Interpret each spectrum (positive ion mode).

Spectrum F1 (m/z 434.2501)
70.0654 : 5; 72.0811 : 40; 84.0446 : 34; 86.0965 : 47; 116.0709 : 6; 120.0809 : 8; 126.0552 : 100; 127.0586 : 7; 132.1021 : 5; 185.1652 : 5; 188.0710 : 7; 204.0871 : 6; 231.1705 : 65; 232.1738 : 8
Main product ions: 231.1705 C11H23N2O3+, 126.0552 C6H8NO2+. C19H36N3O8+; most likely C19H35N3O8 as [M+H]+. No structure assigned. Confidence 0.86. Observed at 172 s.

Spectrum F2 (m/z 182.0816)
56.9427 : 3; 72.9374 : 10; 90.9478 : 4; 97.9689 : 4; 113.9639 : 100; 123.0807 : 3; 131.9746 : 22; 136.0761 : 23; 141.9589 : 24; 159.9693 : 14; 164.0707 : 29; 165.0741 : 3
Tentative composition C9H12NO3+. Some main peaks are unassigned, so the spectrum may be mixed. Observed at 190 s.

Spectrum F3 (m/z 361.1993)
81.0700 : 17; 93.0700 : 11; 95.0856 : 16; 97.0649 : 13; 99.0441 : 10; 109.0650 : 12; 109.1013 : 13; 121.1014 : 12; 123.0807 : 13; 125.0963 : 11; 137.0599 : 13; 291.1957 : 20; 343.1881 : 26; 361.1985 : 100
Tentative composition C19H30NaO5+. This ion alone may not settle the call. Confidence 0.69. Observed at 203 s.

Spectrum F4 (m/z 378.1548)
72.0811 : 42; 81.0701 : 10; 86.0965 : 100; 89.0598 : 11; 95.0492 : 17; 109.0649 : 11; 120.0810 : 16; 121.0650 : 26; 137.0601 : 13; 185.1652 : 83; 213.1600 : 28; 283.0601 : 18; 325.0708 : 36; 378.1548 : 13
Fragments with one fitting formula: 137.0601 C8H9O2+, 121.0650 C8H9O+, 120.0810 C8H10N+, 109.0649 C7H9O+, 95.0492 C6H7O+, 89.0598 C4H9O2+, 86.0965 C5H12N+, 72.0811 C4H10N+. Observed at 171 s.

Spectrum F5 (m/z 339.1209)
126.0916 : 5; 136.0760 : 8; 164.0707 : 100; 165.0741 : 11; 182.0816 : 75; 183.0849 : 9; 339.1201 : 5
The ion is C18H20NaO5+. This ion alone may not settle the call. Some main peaks are unassigned, so the spectrum may be mixed. Observed at 184 s.

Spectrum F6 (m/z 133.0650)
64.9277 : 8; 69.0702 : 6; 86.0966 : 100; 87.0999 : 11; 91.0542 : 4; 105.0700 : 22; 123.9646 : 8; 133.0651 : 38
Neutral losses: CO to 105.0700. Fragments with one fitting formula: 105.0700 C8H9+, 86.0966 C5H12N+, 69.0702 C5H9+. Observed at 180 s.

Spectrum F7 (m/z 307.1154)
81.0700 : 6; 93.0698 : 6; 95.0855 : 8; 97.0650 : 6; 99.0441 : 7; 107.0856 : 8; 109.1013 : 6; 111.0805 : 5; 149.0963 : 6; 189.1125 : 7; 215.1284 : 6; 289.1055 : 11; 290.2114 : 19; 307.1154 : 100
Fragment formulas: 289.1055 C14H18NaO5+, 95.0855 C7H11+. Tentative composition C14H20NaO6+. Confidence 0.61. Observed at 199 s.

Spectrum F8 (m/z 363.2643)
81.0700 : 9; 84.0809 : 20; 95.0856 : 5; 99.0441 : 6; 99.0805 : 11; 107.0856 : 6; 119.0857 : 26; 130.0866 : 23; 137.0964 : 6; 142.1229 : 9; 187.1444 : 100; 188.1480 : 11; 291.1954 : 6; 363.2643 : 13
Candidate ion formulas, none certain: C21H35N2O3+ (score 0.78, explains 91%). If right, neutral C21H34N2O3, [M+H]+. Fragments with one fitting formula: 142.1229 C8H16NO+, 130.0866 C6H12NO2+, 119.0857 C9H11+, 107.0856 C8H11+, 99.0805 C6H11O+, 99.0441 C5H7O2+, 84.0809 C5H10N+, 81.0700 C6H9+. Observed at 183 s.

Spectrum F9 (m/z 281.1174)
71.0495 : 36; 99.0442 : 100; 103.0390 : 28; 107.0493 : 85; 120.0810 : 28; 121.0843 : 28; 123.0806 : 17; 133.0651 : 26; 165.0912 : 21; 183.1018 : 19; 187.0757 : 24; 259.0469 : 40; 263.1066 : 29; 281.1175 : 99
Neutral losses: H2O to 263.1066. Fragments with one fitting formula: 123.0806 C8H11O+, 120.0810 C8H10N+, 107.0493 C7H7O+, 103.0390 C4H7O3+, 99.0442 C5H7O2+, 71.0495 C4H7O+. Observed at 184 s.

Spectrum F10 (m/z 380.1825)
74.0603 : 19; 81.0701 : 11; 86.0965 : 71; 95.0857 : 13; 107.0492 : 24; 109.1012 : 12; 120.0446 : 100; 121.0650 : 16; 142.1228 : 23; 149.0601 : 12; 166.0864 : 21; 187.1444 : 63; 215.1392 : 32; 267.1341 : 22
Tentative composition C18H26N3O6+. This scan alone may not settle the call. Confidence 0.72. Observed at 164 s.

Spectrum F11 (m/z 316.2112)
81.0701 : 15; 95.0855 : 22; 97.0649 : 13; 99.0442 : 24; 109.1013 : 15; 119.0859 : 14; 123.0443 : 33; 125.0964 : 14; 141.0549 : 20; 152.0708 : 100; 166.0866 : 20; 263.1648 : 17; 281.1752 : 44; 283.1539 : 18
Neutral losses: H2O + NH3 to 281.1752. Fragments with one fitting formula: 141.0549 C7H9O3+, 125.0964 C8H13O+, 119.0859 C9H11+, 109.1013 C8H13+, 99.0442 C5H7O2+, 97.0649 C6H9O+, 95.0855 C7H11+, 81.0701 C6H9+. Observed at 193 s.

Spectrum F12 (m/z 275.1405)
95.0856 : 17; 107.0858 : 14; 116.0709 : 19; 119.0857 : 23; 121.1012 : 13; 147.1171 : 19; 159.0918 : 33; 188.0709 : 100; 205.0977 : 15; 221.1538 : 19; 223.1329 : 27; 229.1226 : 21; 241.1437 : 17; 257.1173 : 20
Fragments with one fitting formula: 159.0918 C10H11N2+, 147.1171 C11H15+, 121.1012 C9H13+, 119.0857 C9H11+, 116.0709 C5H10NO2+, 107.0858 C8H11+, 95.0856 C7H11+. Observed at 205 s.

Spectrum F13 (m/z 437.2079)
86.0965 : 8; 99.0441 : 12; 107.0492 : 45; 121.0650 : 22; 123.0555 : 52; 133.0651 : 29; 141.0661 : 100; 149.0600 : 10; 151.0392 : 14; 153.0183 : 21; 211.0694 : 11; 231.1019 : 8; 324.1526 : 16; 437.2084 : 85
Assigned ions: 153.0183 C7H5O4+, 141.0661 C6H9N2O2+, 133.0651 C9H9O+, 123.0555 C6H7N2O+, 121.0650 C8H9O+, 107.0492 C7H7O+. Tentative composition C25H29N2O5+. Confidence 0.65. Observed at 186 s.

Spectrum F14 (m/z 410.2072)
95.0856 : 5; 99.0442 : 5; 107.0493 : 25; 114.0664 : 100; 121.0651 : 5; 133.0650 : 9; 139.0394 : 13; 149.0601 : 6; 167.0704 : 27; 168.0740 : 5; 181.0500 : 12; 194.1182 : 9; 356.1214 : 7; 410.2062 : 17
Candidate ion formulas, none certain: C23H28N3O4+ (score 0.58, explains 89%). If right, neutral C23H27N3O4, [M+H]+. Fragments with one fitting formula: 139.0394 C7H7O3+, 121.0651 C8H9O+, 114.0664 C4H8N3O+, 107.0493 C7H7O+. Observed at 196 s.

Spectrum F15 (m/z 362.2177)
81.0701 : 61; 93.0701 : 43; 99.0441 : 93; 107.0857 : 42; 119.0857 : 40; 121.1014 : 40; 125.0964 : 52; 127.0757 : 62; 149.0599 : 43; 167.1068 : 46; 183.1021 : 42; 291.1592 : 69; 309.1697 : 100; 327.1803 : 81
Assigned ions: 327.1803 C17H27O6+, 309.1697 C17H25O5+, 291.1592 C17H23O4+, 127.0757 C7H11O2+, 99.0441 C5H7O2+, 81.0701 C6H9+. Tentative composition C17H32NO7+. Confidence 0.83. Observed at 180 s.
Ranked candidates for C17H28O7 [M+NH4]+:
- Monic acid A, CC(=CC(=O)O)CC1OCC(CC2OC2C(C)C(C)O)C(O)C1O (38%)
- not listed (62%)

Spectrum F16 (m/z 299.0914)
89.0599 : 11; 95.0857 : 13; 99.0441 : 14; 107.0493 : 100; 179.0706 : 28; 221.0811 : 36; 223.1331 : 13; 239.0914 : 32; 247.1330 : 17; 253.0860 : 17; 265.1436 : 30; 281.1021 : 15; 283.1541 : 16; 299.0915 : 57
Assigned ions: 253.0860 C16H13O3+, 179.0706 C10H11O3+, 107.0493 C7H7O+. The ion is C17H15O5+. Observed at 196 s.

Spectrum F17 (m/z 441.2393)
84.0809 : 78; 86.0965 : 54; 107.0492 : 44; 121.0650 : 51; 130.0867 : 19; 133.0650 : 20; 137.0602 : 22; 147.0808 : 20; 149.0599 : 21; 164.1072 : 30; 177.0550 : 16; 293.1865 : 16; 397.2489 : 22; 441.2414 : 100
Candidate ion formulas, none certain: C25H33N2O5+ (score 0.70, explains 96%). If right, neutral C25H32N2O5, [M+H]+. If C25H33N2O5+: peaks explained: 121.0650 C8H9O+, 107.0492 C7H7O+, 86.0965 C5H12N+, 84.0809 C5H10N+. Neutral losses: CO2 to 397.2489. Observed at 200 s.

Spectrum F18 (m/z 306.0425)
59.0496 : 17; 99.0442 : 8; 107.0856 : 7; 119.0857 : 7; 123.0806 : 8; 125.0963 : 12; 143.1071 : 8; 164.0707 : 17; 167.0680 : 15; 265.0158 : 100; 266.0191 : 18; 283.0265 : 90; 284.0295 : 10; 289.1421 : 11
Fragments with one fitting formula: 99.0442 C5H7O2+, 59.0496 C3H7O+. Observed at 167 s.

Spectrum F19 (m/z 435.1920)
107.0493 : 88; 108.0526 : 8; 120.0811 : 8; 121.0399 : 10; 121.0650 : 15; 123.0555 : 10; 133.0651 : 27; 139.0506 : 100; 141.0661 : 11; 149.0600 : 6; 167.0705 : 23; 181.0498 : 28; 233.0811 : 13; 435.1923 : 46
Tentative composition C25H27N2O5+. This ion alone may not settle the call. Confidence 0.67. Observed at 194 s.

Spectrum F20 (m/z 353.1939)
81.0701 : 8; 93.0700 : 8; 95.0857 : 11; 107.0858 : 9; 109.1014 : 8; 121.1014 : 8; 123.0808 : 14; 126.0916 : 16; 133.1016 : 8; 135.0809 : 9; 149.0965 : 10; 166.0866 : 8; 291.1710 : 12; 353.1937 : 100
Tentative composition C22H26NO3+. What was isolated is the M+1 isotope of that ion. Confidence 0.59. Observed at 182 s.

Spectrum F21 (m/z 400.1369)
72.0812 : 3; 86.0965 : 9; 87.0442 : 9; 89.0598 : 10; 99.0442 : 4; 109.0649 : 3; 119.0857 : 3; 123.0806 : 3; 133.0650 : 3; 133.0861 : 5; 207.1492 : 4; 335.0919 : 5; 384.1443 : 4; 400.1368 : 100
Candidate ion formulas, none certain: C19H23NNaO7+ (score 0.21, explains 85%). Fragments with one fitting formula: 133.0861 C6H13O3+, 119.0857 C9H11+, 109.0649 C7H9O+, 99.0442 C5H7O2+, 89.0598 C4H9O2+, 87.0442 C4H7O2+, 86.0965 C5H12N+, 72.0812 C4H10N+. Observed at 173 s.

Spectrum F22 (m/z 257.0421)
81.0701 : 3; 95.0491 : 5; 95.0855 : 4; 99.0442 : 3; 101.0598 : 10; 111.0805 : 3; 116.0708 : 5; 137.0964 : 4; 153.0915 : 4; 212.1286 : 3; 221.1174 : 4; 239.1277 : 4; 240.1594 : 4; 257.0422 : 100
Candidate ion formulas, none certain: C10H13N2O2S2+ (score 0.10, explains 75%). Fragments with one fitting formula: 116.0708 C5H10NO2+, 101.0598 C5H9O2+, 99.0442 C5H7O2+, 95.0491 C6H7O+. Observed at 165 s.

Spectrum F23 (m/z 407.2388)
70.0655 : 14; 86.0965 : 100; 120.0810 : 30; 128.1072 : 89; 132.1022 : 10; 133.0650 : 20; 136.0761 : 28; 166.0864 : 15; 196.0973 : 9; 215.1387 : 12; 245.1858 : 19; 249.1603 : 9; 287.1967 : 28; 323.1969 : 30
Candidate ion formulas, none certain: C18H35N2O8+ (score 0.67, explains 93%). If C18H35N2O8+: peaks explained: 323.1969 C17H27N2O4+, 287.1967 C14H27N2O4+, 136.0761 C8H10NO+, 128.1072 C7H14NO+, 120.0810 C8H10N+, 86.0965 C5H12N+. Neutral losses: C6H10O5 to 245.1858. Observed at 170 s.

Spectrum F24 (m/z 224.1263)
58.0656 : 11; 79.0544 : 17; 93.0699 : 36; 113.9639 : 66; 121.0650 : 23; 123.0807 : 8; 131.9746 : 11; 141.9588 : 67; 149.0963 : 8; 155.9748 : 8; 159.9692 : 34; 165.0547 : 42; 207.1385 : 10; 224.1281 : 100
Fragments with one fitting formula: 93.0699 C7H9+, 58.0656 C3H8N+. Observed at 192 s.

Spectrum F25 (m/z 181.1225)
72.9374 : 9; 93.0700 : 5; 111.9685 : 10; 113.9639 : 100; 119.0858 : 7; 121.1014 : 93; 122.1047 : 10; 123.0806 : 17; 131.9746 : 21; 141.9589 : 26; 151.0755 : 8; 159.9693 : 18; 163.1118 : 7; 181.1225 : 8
Peaks explained: 163.1118 C11H15O+, 151.0755 C9H11O2+, 123.0806 C8H11O+, 121.1014 C9H13+. C11H17O2+; most likely C11H16O2 as [M+H]+. No structure assigned. Some main peaks are unassigned, so the spectrum may be mixed. Observed at 157 s.

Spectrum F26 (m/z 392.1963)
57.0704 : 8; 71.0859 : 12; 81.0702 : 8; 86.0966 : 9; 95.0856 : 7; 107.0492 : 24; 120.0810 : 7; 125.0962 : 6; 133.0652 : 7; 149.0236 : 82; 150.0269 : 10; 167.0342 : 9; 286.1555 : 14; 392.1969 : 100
Fragments with one fitting formula: 125.0962 C8H13O+, 120.0810 C8H10N+, 107.0492 C7H7O+, 95.0856 C7H11+, 86.0966 C5H12N+, 81.0702 C6H9+, 71.0859 C5H11+, 57.0704 C4H9+. Observed at 193 s.

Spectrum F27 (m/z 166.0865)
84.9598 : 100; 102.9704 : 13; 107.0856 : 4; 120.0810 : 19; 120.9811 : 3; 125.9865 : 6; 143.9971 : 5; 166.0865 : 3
The ion is C9H12NO2+. Some main peaks are unassigned, so the spectrum may be mixed. Observed at 182 s.

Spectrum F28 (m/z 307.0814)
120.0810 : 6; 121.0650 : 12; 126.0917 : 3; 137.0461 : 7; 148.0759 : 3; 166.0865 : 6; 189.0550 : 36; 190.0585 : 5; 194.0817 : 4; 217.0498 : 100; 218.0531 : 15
Fragment formulas: 217.0498 C12H9O4+, 189.0550 C11H9O3+, 121.0650 C8H9O+. C15H15O7+; most likely C15H14O7 as [M+H]+. No structure assigned. Confidence 0.73. Observed at 185 s.

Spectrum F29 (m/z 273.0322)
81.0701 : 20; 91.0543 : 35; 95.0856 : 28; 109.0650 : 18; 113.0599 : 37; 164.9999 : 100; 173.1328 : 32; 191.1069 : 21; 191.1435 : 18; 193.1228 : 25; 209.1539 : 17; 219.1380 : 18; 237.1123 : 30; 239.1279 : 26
Fragments with one fitting formula: 91.0543 C7H7+. Observed at 180 s.

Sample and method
Source: Homo sapiens
Acquired on: Q Exactive
Study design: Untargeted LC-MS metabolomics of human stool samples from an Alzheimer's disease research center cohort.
Run details: material: stool
Data set: U19 Stanford ADRC Samples
Keywords: metabolomics, stool samples
MassIVE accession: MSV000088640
